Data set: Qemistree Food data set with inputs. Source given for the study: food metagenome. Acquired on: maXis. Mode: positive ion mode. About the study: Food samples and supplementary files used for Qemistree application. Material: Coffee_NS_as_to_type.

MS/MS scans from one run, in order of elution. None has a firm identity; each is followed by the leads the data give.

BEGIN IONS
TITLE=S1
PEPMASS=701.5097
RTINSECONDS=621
575.5030 100 C37H67O4+
576.5045 49
573.4907 23 C37H65O4+
600.5087 19 C39H68O4+•
572.4773 18 C37H64O4+•
183.0429 18
577.5103 16
313.2748 14 C19H37O3+
184.0739 12 C9H12O4+•
337.2719 12 C21H37O3+
END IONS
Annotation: C39H74O8P+; most likely C39H73O8P as [M+H]+. No structure assigned. Class: Glycerophospholipids.
Possible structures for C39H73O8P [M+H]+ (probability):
  1-palmitoyl-2-linoleoyl-glycero-3-phosphoethanol, CCCCCC=CCC=CCCCCCCCC(=O)OC(COC(=O)CCCCCCCCCCCCCCC)COP(=O)(O)OCC, p=0.30
  CCCCCC=CCC=CCCCCCCCC(=O)OCC(COP(=O)(O)OCC)OC(=O)CCCCCCCCCCCCCCC, p=0.13
  CCCCCC=CCC=CCCCCCCCC(=O)OC(COC(=O)C(C)CCCCCCCCCCCCC)COP(=O)(O)OCC, p=0.03
  something else, p=0.54

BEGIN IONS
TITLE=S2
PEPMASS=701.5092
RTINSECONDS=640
575.5023 100 C37H67O4+
576.5086 45
601.5178 29 C39H69O4+
577.5140 23
602.5225 14
313.2738 13 C19H37O3+
183.0428 11
573.4888 10 C37H65O4+
600.5098 10
239.2361 9 C16H31O+
END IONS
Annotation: C39H74O8P+; most likely C39H73O8P as [M+H]+. No structure assigned. Class: Glycerophospholipids.
Possible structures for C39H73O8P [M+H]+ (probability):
  1-palmitoyl-2-linoleoyl-glycero-3-phosphoethanol, CCCCCC=CCC=CCCCCCCCC(=O)OC(COC(=O)CCCCCCCCCCCCCCC)COP(=O)(O)OCC, p=0.30
  CCCCCC=CCC=CCCCCCCCC(=O)OCC(COP(=O)(O)OCC)OC(=O)CCCCCCCCCCCCCCC, p=0.13
  CCCCCC=CCC=CCCCCCCCC(=O)OC(COC(=O)C(C)CCCCCCCCCCCCC)COP(=O)(O)OCC, p=0.03
  something else, p=0.54

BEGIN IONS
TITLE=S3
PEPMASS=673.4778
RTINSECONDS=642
575.5042 100 C37H67O4+
547.4697 99 C35H63O4+
548.4733 44
576.5060 24
311.2576 17 C19H35O3+
573.4858 15 C37H65O4+
577.5153 15 C37H69O4+
263.2393 15
238.2208 11
237.2176 11
END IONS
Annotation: C37H70O8P+; most likely C37H69O8P as [M+H]+. No structure assigned.

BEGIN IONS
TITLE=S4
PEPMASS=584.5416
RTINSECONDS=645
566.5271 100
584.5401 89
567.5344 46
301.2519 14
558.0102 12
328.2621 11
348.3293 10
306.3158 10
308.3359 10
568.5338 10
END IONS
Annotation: Ranked ion formulas (unconfirmed): C39H70NO2+ (59% of fragment height). The first would be C39H69NO2 as [M+H]+. Under C39H70NO2+: fragment formulas: 566.5271 C39H68NO+, 328.2621 C22H34NO+, 306.3158 C21H40N+, 301.2519 C21H33O+.

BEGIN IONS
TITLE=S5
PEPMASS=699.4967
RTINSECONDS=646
573.4872 100 C37H65O4+
574.4943 49 C37H66O4+•
575.5000 33 C37H67O4+
601.5163 12 C39H69O4+
183.0418 12 C5H12O5P+
337.2723 11 C21H37O3+
576.5087 11 C37H68O4+•
135.1168 10 C10H15+
263.2388 10 C18H31O+
148.9980 9
END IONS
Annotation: Tentatively CCCCCC=CCC=CCCCCCCCC(=O)OC(COC(=O)CCCCCCCC=CCCCCCC)COP(=O)(O)OCC or a related isomer (C39H71O8P, [M+H]+).
Possible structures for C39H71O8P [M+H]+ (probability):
  CCCCCC=CCC=CCCCCCCCC(=O)OC(COC(=O)CCCCCCCC=CCCCCCC)COP(=O)(O)OCC, p=0.54
  CCC=CCC=CCC=CCCCCCCCCCC(=O)OC(COC(=O)CCCCCCCCCCCCC)COP(=O)(O)OCC, p=0.04
  CCCC=CCC=CCCCCCCCC(=O)OC(COC(=O)CCCCCCCC=CCCCCCCCC)COP(=O)(O)OCC, p=0.03
  something else, p=0.39

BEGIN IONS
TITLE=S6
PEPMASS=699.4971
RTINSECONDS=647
573.4880 100 C37H65O4+
574.4905 43
575.5004 24 C37H67O4+
263.2371 12 C18H31O+
183.0410 11 C5H12O5P+
311.2590 10 C19H35O3+
148.9976 9
601.5176 8 C39H69O4+
576.5085 8
337.2739 8 C21H37O3+
END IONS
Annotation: Tentatively CCCCCC=CCC=CCCCCCCCC(=O)OC(COC(=O)CCCCCCCC=CCCCCCC)COP(=O)(O)OCC or a related isomer (C39H71O8P, [M+H]+). Class: Glycerophospholipids.
Possible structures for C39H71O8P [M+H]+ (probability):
  CCCCCC=CCC=CCCCCCCCC(=O)OC(COC(=O)CCCCCCCC=CCCCCCC)COP(=O)(O)OCC, p=0.54
  CCC=CCC=CCC=CCCCCCCCCCC(=O)OC(COC(=O)CCCCCCCCCCCCC)COP(=O)(O)OCC, p=0.04
  CCCC=CCC=CCCCCCCCC(=O)OC(COC(=O)CCCCCCCC=CCCCCCCCC)COP(=O)(O)OCC, p=0.03
  something else, p=0.39

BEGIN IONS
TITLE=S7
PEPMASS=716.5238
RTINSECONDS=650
573.4883 100 C37H65O4+
148.9971 73
595.4677 54 C32H68O7P+
574.4905 35
575.4964 17
311.2592 11 C19H35O3+
237.2249 11
282.2828 9
263.2393 9
337.2790 9
END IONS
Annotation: Tentative composition C39H75NO8P+.
Possible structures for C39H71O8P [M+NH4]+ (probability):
  CCC=CCC=CCC=CCCCCCCCC(=O)OC(COC(=O)CCCCCCCCCCCCCCC)COP(=O)(O)OCC, p=0.30
  something else, p=0.70

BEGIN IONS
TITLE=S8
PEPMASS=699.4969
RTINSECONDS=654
573.4877 100 C37H65O4+
574.4911 40
575.4998 13 C37H67O4+
183.0401 9
311.2577 9 C19H35O3+
337.2737 8 C21H37O3+
237.2200 7 C16H29O+
263.2364 6 C18H31O+
135.1172 4 C10H15+
123.1154 4
END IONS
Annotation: Tentatively CCCCCC=CCC=CCCCCCCCC(=O)OC(COC(=O)CCCCCCCC=CCCCCCC)COP(=O)(O)OCC or a related isomer (C39H71O8P, [M+H]+).
Possible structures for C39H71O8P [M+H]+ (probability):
  CCCCCC=CCC=CCCCCCCCC(=O)OC(COC(=O)CCCCCCCC=CCCCCCC)COP(=O)(O)OCC, p=0.54
  CCC=CCC=CCC=CCCCCCCCCCC(=O)OC(COC(=O)CCCCCCCCCCCCC)COP(=O)(O)OCC, p=0.04
  CCCC=CCC=CCCCCCCCC(=O)OC(COC(=O)CCCCCCCC=CCCCCCCCC)COP(=O)(O)OCC, p=0.03
  something else, p=0.39

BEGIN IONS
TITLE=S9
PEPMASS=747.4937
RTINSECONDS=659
148.9973 100 C2H7NaO4P+
747.4954 75 precursor
621.4861 59
599.5035 31
573.4861 25
622.4899 24
600.5075 13
467.2525 13
745.4774 12
574.4901 10
END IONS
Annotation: Tentatively CCCCCC=CCC=CCCCCCCCC(=O)OCC(COP(=O)(O)OCC)OC(=O)CCCCCCCC=CCC=CCCCCC or a related isomer (C41H73O8P, [M+Na]+).
Possible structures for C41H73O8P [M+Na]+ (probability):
  CCCCCC=CCC=CCCCCCCCC(=O)OCC(COP(=O)(O)OCC)OC(=O)CCCCCCCC=CCC=CCCCCC, p=0.51
  CCCC=CCC=CCCCCCCCC(=O)OCC(COP(=O)(O)OCC)OC(=O)CCCCCCCCCC=CCC=CCCCCC, p=0.07
  CCCCC=CCC=CCCCCCCCC(=O)OCC(COP(=O)(O)OCC)OC(=O)CCCCCCCC=CCC=CCCCCCC, p=0.03
  something else, p=0.39

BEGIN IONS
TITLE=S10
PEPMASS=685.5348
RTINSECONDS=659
685.5378 100 precursor
381.3007 12 C23H41O4+
683.4293 9
625.5140 7 C39H70NaO4+
382.3026 5
END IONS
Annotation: Tentative composition C41H74NaO6+.

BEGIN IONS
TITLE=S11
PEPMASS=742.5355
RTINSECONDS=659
599.5042 100 C39H67O4+
308.2939 70 C20H38NO+
148.9971 66
573.4907 59
337.2738 53 C21H37O3+
621.4887 42
600.5075 36
574.4852 25 C36H64NO4+
306.2763 24
338.2771 17
END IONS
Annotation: C41H77NO8P+; most likely C41H76NO8P as [M+H]+. No structure assigned. Class: Glycerophospholipids.

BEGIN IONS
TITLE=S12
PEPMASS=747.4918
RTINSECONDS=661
148.9964 100 C2H7NaO4P+
747.4944 87 precursor
621.4847 70
622.4870 34
599.5028 30
573.4878 19
467.2494 17 C23H41NaO6P+
574.4922 11
600.5047 10
601.5063 9
END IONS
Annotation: Tentatively CCCCCC=CCC=CCCCCCCCC(=O)OCC(COP(=O)(O)OCC)OC(=O)CCCCCCCC=CCC=CCCCCC or a related isomer (C41H73O8P, [M+Na]+).
Possible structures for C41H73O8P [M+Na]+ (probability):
  CCCCCC=CCC=CCCCCCCCC(=O)OCC(COP(=O)(O)OCC)OC(=O)CCCCCCCC=CCC=CCCCCC, p=0.51
  CCCC=CCC=CCCCCCCCC(=O)OCC(COP(=O)(O)OCC)OC(=O)CCCCCCCCCC=CCC=CCCCCC, p=0.07
  CCCCC=CCC=CCCCCCCCC(=O)OCC(COP(=O)(O)OCC)OC(=O)CCCCCCCC=CCC=CCCCCCC, p=0.03
  something else, p=0.39

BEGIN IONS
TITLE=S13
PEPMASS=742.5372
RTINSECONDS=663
599.5051 100 C39H67O4+
148.9967 58
621.4846 56 C34H70O7P+
600.5099 35
308.2930 34 C20H38NO+
337.2715 24 C21H37O3+
573.4870 18 C37H65O4+
263.2374 14 C18H31O+
467.2576 12
183.0406 12 C5H12O5P+
END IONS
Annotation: C41H77NO8P+; most likely C41H76NO8P as [M+H]+. No structure assigned. Class: Glycerophospholipids.

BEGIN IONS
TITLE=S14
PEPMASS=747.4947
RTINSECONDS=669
148.9970 100 C2H7NaO4P+
747.4937 90 precursor
621.4855 71
622.4891 29
599.5027 28
467.2527 15
600.5063 13
167.0076 9 C2H9NaO5P+
623.4934 7
601.5117 5
END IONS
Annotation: Tentatively CCCCCC=CCC=CCCCCCCCC(=O)OCC(COP(=O)(O)OCC)OC(=O)CCCCCCCC=CCC=CCCCCC or a related isomer (C41H73O8P, [M+Na]+). Class: Glycerophospholipids.
Possible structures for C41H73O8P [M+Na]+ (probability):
  CCCCCC=CCC=CCCCCCCCC(=O)OCC(COP(=O)(O)OCC)OC(=O)CCCCCCCC=CCC=CCCCCC, p=0.52
  CCCC=CCC=CCCCCCCCC(=O)OCC(COP(=O)(O)OCC)OC(=O)CCCCCCCCCC=CCC=CCCCCC, p=0.07
  CCCCC=CCC=CCCCCCCCC(=O)OCC(COP(=O)(O)OCC)OC(=O)CCCCCCCC=CCC=CCCCCCC, p=0.03
  something else, p=0.38

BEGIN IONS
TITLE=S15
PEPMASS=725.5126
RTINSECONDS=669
599.5038 100 C39H67O4+
600.5070 48
148.9971 18
337.2738 15 C21H37O3+
722.4785 13
263.2356 12 C18H31O+
601.5106 11
596.4754 10
723.4899 8
183.0414 8 C5H12O5P+
END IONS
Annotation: C41H74O8P+; most likely C41H73O8P as [M+H]+. No structure assigned.
Possible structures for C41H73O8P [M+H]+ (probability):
  CCCCCC=CCC=CCCCCCCCC(=O)OCC(COP(=O)(O)OCC)OC(=O)CCCCCCCC=CCC=CCCCCC, p=0.30
  CCC=CCC=CCC=CCCCCCCCCCC(=O)OC(COC(=O)CCCCCCCC=CCCCCCC)COP(=O)(O)OCC, p=0.09
  something else, p=0.61

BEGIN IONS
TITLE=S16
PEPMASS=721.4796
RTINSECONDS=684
599.5047 100 C37H68NaO4+
148.9969 69 C2H7NaO4P+
721.4776 56 precursor
595.4706 42
600.5060 25
337.2731 20
263.2361 19
573.4865 19
596.4776 17
574.4924 9
END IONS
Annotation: C39H71NaO8P+; most likely C39H71O8P as [M+Na]+. No structure assigned.
Possible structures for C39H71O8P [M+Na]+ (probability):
  CCC=CCC=CCC=CCCCCCCCC(=O)OC(COC(=O)CCCCCCCCCCCCCCC)COP(=O)(O)OCC, p=0.30
  CCCCCC=CCCCCCCCC(=O)OCC(COP(=O)(O)OCC)OC(=O)CCCCCCCC=CCC=CCCCCCC, p=0.05
  CCC=CCC=CCC=CCCCCCCCCCC(=O)OC(COC(=O)CCCCCCCCCCCCC)COP(=O)(O)OCC, p=0.04
  something else, p=0.61

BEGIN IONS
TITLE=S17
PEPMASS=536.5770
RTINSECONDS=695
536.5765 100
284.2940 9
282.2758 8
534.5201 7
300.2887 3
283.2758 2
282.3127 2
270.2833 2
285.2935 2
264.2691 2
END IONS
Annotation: C36H74NO+; most likely C36H73NO as [M+H]+. No structure assigned.

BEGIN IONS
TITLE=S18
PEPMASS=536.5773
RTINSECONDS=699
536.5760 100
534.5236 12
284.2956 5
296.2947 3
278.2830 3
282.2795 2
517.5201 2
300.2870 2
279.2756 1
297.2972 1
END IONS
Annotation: Tentative composition C36H74NO+. A better scan would help confirm this.

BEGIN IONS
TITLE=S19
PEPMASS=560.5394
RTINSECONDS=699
560.5410 100 precursor
296.2958 18 C19H38NO+
278.2823 13 C19H36N+
320.2932 9 C21H38NO+
543.5383 9 C37H69NO+•
297.2947 6
544.5461 5
558.5432 4
96.0412 4
END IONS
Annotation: Tentative composition C37H70NO2+.

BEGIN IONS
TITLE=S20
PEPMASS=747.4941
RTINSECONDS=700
148.9968 100 C2H7NaO4P+
747.4932 89 precursor
621.4855 73
622.4875 32
599.5030 27
600.5063 18
467.2537 16
623.4923 8
167.0064 5
601.5112 5
END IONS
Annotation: Tentatively CCCCCC=CCC=CCCCCCCCC(=O)OCC(COP(=O)(O)OCC)OC(=O)CCCCCCCC=CCC=CCCCCC or a related isomer (C41H73O8P, [M+Na]+). Class: Glycerophospholipids.
Possible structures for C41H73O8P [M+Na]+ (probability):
  CCCCCC=CCC=CCCCCCCCC(=O)OCC(COP(=O)(O)OCC)OC(=O)CCCCCCCC=CCC=CCCCCC, p=0.52
  CCCC=CCC=CCCCCCCCC(=O)OCC(COP(=O)(O)OCC)OC(=O)CCCCCCCCCC=CCC=CCCCCC, p=0.07
  CCCCC=CCC=CCCCCCCCC(=O)OCC(COP(=O)(O)OCC)OC(=O)CCCCCCCC=CCC=CCCCCCC, p=0.03
  something else, p=0.38

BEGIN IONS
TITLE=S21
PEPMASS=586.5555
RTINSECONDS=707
586.5542 100 precursor
324.3246 19 C21H42NO+
306.3170 13 C21H40N+
569.5494 11 C39H71NO+•
348.3266 9 C23H42NO+
568.5454 8 C39H70NO+
308.3317 5 C21H42N+
325.3254 5
570.5583 4
312.3242 4 C20H42NO+
END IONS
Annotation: Likely the lipid Cer 39:3;O2 (C39H73NO3, [M+H-H2O]+).

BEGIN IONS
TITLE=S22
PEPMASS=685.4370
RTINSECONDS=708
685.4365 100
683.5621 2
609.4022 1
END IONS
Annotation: Tentative composition C42H63NaO4P+. This ion alone may not settle the call.

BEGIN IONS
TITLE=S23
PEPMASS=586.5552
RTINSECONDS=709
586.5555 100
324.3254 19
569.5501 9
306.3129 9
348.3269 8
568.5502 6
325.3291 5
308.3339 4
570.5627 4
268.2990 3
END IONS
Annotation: No annotation.

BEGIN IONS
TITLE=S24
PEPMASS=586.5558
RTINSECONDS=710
586.5557 100 precursor
324.3250 18 C21H42NO+
306.3152 11 C21H40N+
569.5515 9 C39H71NO+•
348.3261 7 C23H42NO+
568.5488 6 C39H70NO+
308.3318 5 C21H42N+
325.3274 5
570.5588 3
95.0857 3 C7H11+
END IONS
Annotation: Tentative composition C39H72NO2+.

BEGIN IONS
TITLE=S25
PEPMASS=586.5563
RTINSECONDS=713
586.5566 100 precursor
324.3263 21 C21H42NO+
306.3155 12 C21H40N+
569.5520 10 C39H71NO+•
348.3265 7 C23H42NO+
308.3292 5 C21H42N+
568.5456 5 C39H70NO+
325.3304 4
570.5579 4
307.3181 3
END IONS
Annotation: Tentative composition C39H72NO2+.

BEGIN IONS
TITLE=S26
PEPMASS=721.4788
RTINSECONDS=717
148.9960 100
721.4780 65 precursor
595.4703 47
599.5048 33 C37H68NaO4+
573.4871 27
596.4729 19
574.4924 13
597.4786 10
575.5024 6
685.4365 5
END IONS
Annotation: C39H71NaO8P+; most likely C39H71O8P as [M+Na]+. No structure assigned.
Possible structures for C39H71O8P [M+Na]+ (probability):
  CCC=CCC=CCC=CCCCCCCCC(=O)OC(COC(=O)CCCCCCCCCCCCCCC)COP(=O)(O)OCC, p=0.30
  CCC=CCC=CCC=CCCCCCCCC(=O)OCC(COP(=O)(O)OCC)OC(=O)CCCCCCCCCCCCCCC (in silico), p=0.06
  CCCCC=CCCCCCCCC(=O)OCC(COP(=O)(O)OCC)OC(=O)CCCCCCCCCC=CCC=CCCCCC, p=0.05
  something else, p=0.59

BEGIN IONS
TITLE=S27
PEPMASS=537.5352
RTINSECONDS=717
282.2789 100 C18H36NO+
299.3060 23 C18H39N2O+
283.2830 21
281.2959 13 C18H37N2+
300.3081 7
537.5402 4 precursor
284.2875 3
254.2491 2
END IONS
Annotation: Tentatively N-[2-(hexadecanoylamino)ethyl]hexadecanamide, CCCCCCCCCCCCCCCC(=O)NCCNC(=O)CCCCCCCCCCCCCCC or a related isomer (C34H68N2O2, [M+H]+).
Possible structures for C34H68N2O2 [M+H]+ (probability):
  N-[2-(hexadecanoylamino)ethyl]hexadecanamide, CCCCCCCCCCCCCCCC(=O)NCCNC(=O)CCCCCCCCCCCCCCC, p=0.68
  something else, p=0.32

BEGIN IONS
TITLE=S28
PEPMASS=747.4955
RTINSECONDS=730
148.9965 100 C2H7NaO4P+
747.4916 98 precursor
621.4868 80
599.5024 32
622.4920 29
600.5096 18
744.4576 18
467.2558 14
745.4734 11
601.5107 10
END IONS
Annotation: Tentatively CCCCCC=CCC=CCCCCCCCC(=O)OCC(COP(=O)(O)OCC)OC(=O)CCCCCCCC=CCC=CCCCCC or a related isomer (C41H73O8P, [M+Na]+).
Possible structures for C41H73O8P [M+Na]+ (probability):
  CCCCCC=CCC=CCCCCCCCC(=O)OCC(COP(=O)(O)OCC)OC(=O)CCCCCCCC=CCC=CCCCCC, p=0.52
  CCCC=CCC=CCCCCCCCC(=O)OCC(COP(=O)(O)OCC)OC(=O)CCCCCCCCCC=CCC=CCCCCC, p=0.07
  CCCCC=CCC=CCCCCCCCC(=O)OCC(COP(=O)(O)OCC)OC(=O)CCCCCCCC=CCC=CCCCCCC, p=0.03
  something else, p=0.38

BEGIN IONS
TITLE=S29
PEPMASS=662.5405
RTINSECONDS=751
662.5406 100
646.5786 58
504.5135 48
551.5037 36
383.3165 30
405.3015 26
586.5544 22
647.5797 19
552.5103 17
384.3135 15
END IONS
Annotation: Reads as inorganic or metal-containing ion.

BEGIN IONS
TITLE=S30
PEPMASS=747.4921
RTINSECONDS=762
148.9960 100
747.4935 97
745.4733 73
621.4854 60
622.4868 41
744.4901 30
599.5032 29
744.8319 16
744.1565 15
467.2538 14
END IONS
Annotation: Composition C41H73NaO8P+; not identified further.
